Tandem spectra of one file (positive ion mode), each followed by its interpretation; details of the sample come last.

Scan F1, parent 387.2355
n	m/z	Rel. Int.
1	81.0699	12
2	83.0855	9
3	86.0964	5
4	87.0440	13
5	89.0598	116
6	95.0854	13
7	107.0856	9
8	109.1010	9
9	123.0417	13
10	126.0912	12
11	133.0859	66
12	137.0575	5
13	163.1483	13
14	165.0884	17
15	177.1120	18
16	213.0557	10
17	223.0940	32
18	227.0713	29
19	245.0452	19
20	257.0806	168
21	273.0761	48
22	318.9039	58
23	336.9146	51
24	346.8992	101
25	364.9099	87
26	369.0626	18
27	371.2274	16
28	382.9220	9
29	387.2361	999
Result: The ion is C18H36NaO7+. Another ion of the same compound would help confirm this. tR 3.9 min.

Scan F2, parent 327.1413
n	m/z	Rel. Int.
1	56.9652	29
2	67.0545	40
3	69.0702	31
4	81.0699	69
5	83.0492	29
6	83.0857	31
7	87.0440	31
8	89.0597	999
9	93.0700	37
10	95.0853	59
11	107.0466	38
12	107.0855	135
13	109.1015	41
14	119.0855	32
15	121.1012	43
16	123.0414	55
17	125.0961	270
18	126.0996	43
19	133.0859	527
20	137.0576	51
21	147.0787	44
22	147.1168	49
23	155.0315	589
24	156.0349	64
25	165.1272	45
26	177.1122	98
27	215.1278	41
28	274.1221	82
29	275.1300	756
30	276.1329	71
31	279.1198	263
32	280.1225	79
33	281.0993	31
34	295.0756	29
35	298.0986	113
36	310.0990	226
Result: Best ion formula, uncertain: C14H24NaO7+. The call may need more than this one scan. Confidence 0.62. tR 4.2 min.
Annotated peaks: 81.0699: C6H9+; 89.0597: C4H9O2+; 95.0853: C7H11+; 107.0855: C8H11+; 109.1015: C8H13+; 121.1012: C9H13+; 123.0414: C5H8NaO2+; 125.0961: C8H13O+; 137.0576: C6H10NaO2+; 147.0787: C8H12NaO+; 147.1168: C11H15+; 155.0315: C5H8NaO4+; 165.1272: C11H17O+; 177.1122: C8H17O4+; 215.1278: C11H19O4+; 279.1198: C13H20NaO5+ (loss of CH4O2)

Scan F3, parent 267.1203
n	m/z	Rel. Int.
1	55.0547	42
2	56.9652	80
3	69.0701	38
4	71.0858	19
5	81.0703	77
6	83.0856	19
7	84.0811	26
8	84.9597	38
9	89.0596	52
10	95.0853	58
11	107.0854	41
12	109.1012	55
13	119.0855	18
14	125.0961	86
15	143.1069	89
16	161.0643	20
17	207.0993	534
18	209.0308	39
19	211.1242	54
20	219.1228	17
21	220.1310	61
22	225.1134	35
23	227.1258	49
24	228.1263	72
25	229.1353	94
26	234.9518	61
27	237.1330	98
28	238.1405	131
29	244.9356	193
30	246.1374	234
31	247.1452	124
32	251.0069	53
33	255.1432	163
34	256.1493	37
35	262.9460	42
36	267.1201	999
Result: Best ion formula, uncertain: C12H20NaO5+. tR 4.1 min.

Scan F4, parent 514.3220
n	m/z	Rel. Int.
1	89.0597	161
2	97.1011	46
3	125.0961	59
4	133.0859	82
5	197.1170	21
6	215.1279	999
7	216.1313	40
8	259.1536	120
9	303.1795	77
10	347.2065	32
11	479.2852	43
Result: Ion C23H48NO11+, likely [M+NH4]+ of C23H44O11; structure open. Confidence 0.87. tR 4.0 min.
Structure candidates for C23H44O11 [M+NH4]+, most likely first: 0.15 O=C(O)CCCCCCCC(=O)OCCOCCOCCOCCOCCOCCOCCO (in silico); 0.07 O=C(CCCCCCCC(=O)OCCOCCOCCOCCO)OCCOCCOCCO (in silico); 0.78 none of these
Annotated peaks: 89.0597: C4H9O2+; 97.1011: C7H13+; 125.0961: C8H13O+; 215.1279: C11H19O4+; 259.1536: C13H23O5+; 479.2852: C23H43O10+ (loss of H2O + NH3)

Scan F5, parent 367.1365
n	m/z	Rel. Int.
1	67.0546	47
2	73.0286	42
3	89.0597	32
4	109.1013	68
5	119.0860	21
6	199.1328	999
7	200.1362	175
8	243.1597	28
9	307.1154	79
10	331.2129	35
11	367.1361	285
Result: Ion C16H24NaO8+, likely [M+Na]+ of C16H24O8; structure open. Confidence 0.75. tR 4.0 min.
Annotated peaks: 67.0546: C5H7+; 73.0286: C3H5O2+; 109.1013: C8H13+; 199.1328: C11H19O3+; 307.1154: C14H20NaO6+ (loss of C2H4O2); 367.1361: precursor

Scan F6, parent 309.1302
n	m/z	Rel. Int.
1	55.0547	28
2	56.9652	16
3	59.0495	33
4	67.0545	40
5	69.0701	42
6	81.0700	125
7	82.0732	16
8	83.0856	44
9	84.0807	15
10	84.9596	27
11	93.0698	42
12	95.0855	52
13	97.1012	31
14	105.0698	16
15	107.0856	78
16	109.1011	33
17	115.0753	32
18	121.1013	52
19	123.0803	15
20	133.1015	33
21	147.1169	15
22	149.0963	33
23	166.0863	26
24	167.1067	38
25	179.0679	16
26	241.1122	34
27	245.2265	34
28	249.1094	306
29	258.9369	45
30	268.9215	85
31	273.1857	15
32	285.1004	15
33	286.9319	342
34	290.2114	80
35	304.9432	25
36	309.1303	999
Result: Ion C14H22NaO6+, likely [M+Na]+ of C14H22O6; structure open. Confidence 0.76. tR 4.1 min.
Annotated peaks: 55.0547: C4H7+; 59.0495: C3H7O+; 67.0545: C5H7+; 69.0701: C5H9+; 81.0700: C6H9+; 83.0856: C6H11+; 93.0698: C7H9+; 95.0855: C7H11+; 97.1012: C7H13+; 105.0698: C8H9+; 107.0856: C8H11+; 109.1011: C8H13+; 115.0753: C6H11O2+; 121.1013: C9H13+; 123.0803: C8H11O+; 147.1169: C11H15+; 149.0963: C10H13O+; 167.1067: C10H15O2+; 179.0679: C8H12NaO3+; 249.1094: C12H18NaO4+ (loss of C2H4O2); 309.1303: precursor

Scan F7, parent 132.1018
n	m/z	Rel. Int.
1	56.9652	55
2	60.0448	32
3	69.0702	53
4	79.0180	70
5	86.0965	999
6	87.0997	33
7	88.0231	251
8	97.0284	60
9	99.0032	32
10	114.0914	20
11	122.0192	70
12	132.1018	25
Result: Tentatively Leucine, CC(C)CC(N)C(=O)O or a related isomer (C6H13NO2, [M+H]+). Class: Carboxylic acids and derivatives. Confidence 0.50. tR 4.1 min.
Structure candidates for C6H13NO2 [M+H]+, most likely first: 0.50 Leucine, CC(C)CC(N)C(=O)O; 0.08 Isoleucine, CCC(C)C(N)C(=O)O; 0.03 Norleucine, CCCCC(N)C(=O)O; 0.39 none of these
Annotated peaks: 69.0702: C5H9+ (loss of CH5NO2); 86.0965: C5H12N+ (loss of CH2O2); 132.1018: precursor

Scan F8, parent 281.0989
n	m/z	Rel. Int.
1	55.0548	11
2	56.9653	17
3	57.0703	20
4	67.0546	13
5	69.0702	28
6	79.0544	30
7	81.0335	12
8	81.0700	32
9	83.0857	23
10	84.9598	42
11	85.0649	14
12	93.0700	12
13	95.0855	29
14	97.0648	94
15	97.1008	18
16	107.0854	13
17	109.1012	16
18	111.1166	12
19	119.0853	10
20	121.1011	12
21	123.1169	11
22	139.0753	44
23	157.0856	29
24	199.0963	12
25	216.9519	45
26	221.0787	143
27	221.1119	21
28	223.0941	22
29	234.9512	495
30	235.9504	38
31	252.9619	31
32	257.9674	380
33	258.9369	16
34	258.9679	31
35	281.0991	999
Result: Best ion formula, uncertain: C12H18NaO6+. A better scan would help confirm this. tR 3.9 min.

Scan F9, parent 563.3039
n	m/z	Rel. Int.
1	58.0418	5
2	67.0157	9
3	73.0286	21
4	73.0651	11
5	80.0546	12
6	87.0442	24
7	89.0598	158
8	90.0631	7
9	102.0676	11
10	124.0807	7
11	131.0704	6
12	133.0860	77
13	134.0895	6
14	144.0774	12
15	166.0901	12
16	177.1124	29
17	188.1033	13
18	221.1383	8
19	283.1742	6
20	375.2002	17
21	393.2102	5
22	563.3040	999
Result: Ion C25H48NaO12+, likely [M+Na]+ of C25H48O12; structure open. Another ion of the same compound would help confirm this. Confidence 0.85. tR 4.0 min.
Annotated peaks: 67.0157: C2H4NaO+; 73.0286: C3H5O2+; 73.0651: C4H9O+; 87.0442: C4H7O2+; 89.0598: C4H9O2+; 177.1124: C8H17O4+; 221.1383: C10H21O5+; 563.3040: precursor

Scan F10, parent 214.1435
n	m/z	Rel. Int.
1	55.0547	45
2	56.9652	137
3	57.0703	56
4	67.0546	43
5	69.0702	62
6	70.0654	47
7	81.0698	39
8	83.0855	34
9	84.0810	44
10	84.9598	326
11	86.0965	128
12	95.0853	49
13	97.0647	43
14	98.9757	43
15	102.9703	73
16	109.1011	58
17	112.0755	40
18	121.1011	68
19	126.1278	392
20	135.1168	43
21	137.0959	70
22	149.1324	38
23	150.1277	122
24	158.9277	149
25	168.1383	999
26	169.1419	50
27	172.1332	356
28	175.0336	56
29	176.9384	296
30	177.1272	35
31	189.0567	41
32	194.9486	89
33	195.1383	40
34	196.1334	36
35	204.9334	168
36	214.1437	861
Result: Ion C11H20NO3+, likely [M+H]+ of C11H19NO3; structure open. Class: Carboxylic acids and derivatives. Confidence 0.83. tR 3.9 min.
Structure candidates for C11H19NO3 [M+H]+, most likely first: 0.18 4-methyl-2-[[(Z)-4-oxopent-2-en-2-yl]amino]pentanoic acid, CC(=O)C=C(C)NC(CC(C)C)C(=O)O; 0.03 CCC(C)C(NC(C)=CC(C)=O)C(=O)O (in silico); 0.79 none of these
Annotated peaks: 55.0547: C4H7+; 57.0703: C4H9+; 67.0546: C5H7+; 69.0702: C5H9+; 70.0654: C4H8N+; 84.0810: C5H10N+; 86.0965: C5H12N+; 95.0853: C7H11+; 97.0647: C6H9O+; 109.1011: C8H13+; 121.1011: C9H13+ (loss of C2H7NO3); 126.1278: C8H16N+ (loss of C3H4O3); 135.1168: C10H15+ (loss of CH5NO3); 137.0959: C9H13O+ (loss of C2H7NO2); 150.1277: C10H16N+ (loss of CH2O2 + H2O); 168.1383: C10H18NO+ (loss of CH2O2); 172.1332: C9H18NO2+ (loss of C2H2O); 214.1437: precursor

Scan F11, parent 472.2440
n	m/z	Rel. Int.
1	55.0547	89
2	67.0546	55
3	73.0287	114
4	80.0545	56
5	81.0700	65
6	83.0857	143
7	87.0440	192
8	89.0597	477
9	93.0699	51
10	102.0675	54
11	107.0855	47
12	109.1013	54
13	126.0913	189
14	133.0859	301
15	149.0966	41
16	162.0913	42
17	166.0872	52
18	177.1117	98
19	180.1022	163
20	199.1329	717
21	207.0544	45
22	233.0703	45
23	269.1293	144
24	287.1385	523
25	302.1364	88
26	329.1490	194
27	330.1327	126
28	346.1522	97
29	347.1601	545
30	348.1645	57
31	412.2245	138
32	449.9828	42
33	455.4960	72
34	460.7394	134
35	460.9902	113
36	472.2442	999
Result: Ion C25H34N3O6+, likely [M+H]+ of C25H33N3O6; structure open. A better scan would help confirm this. Confidence 0.82. tR 4.1 min.
Annotated peaks: 55.0547: C4H7+; 67.0546: C5H7+; 73.0287: C3H5O2+; 81.0700: C6H9+; 83.0857: C6H11+; 87.0440: C4H7O2+; 93.0699: C7H9+; 107.0855: C8H11+; 109.1013: C8H13+; 126.0913: C7H12NO+; 149.0966: C10H13O+; 162.0913: C10H12NO+; 166.0872: C9H12NO2+; 180.1022: C10H14NO2+; 199.1329: C11H19O3+; 207.0544: C13H7N2O+; 233.0703: C15H9N2O+; 269.1293: C16H17N2O2+; 287.1385: C16H19N2O3+; 302.1364: C12H20N3O6+; 329.1490: C18H21N2O4+; 330.1327: C18H20NO5+; 346.1522: C18H22N2O5+•; 347.1601: C18H23N2O5+; 412.2245: C23H30N3O4+ (loss of C2H4O2); 472.2442: precursor

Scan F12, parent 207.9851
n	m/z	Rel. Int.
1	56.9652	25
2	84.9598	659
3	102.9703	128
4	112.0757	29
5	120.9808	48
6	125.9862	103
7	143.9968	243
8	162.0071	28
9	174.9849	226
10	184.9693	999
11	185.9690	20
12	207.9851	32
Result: Reads as inorganic or metal-containing ion. Confidence 0.80. tR 3.8 min.

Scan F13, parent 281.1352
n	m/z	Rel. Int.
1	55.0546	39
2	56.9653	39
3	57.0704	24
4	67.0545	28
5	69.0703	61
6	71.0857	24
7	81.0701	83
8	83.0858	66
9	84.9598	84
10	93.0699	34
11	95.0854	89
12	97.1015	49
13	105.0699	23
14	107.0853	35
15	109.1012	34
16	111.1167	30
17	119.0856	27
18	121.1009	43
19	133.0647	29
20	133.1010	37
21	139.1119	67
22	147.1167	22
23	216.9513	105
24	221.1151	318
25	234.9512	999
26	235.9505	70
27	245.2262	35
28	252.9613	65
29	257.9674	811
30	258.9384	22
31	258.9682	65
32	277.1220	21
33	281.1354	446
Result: Best ion formula, uncertain: C13H22NaO5+. Another ion of the same compound would help confirm this. Some main peaks are unassigned, so the spectrum may be mixed. tR 4.1 min.

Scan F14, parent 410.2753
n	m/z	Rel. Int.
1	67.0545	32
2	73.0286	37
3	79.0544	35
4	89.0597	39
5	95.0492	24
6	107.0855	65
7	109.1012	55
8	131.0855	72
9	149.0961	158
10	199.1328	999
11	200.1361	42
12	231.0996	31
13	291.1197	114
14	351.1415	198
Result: Ion C19H40NO8+, likely [M+NH4]+ of C19H36O8; structure open. Class: Fatty Acyls. Confidence 0.87. tR 4.1 min.
Structure candidates for C19H36O8 [M+NH4]+, most likely first: 0.06 O=CCCCCCCCC(=O)OCCOCCOCCOCCOCCO (in silico); 0.04 COC(=O)CCCCCCCCC(=O)OCCOCCOCCOCCO (in silico); 0.03 O=C(O)CCCCCCCCCC(=O)OCCOCCOCCOCCO (in silico); 0.87 none of these
Annotated peaks: 107.0855: C8H11+; 109.1012: C8H13+; 131.0855: C10H11+; 149.0961: C10H13O+; 199.1328: C11H19O3+

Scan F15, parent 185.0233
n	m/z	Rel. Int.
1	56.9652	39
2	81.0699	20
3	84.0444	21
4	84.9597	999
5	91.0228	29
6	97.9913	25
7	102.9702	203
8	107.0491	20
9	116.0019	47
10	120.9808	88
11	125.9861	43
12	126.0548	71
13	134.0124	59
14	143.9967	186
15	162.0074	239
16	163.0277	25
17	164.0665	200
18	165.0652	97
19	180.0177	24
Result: Likely calcium adduct ion: CaC5H9N2O3+. Confidence 0.93. tR 3.9 min.

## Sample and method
Organism or sample type: Homo sapiens
Acquired on: Q Exactive
Study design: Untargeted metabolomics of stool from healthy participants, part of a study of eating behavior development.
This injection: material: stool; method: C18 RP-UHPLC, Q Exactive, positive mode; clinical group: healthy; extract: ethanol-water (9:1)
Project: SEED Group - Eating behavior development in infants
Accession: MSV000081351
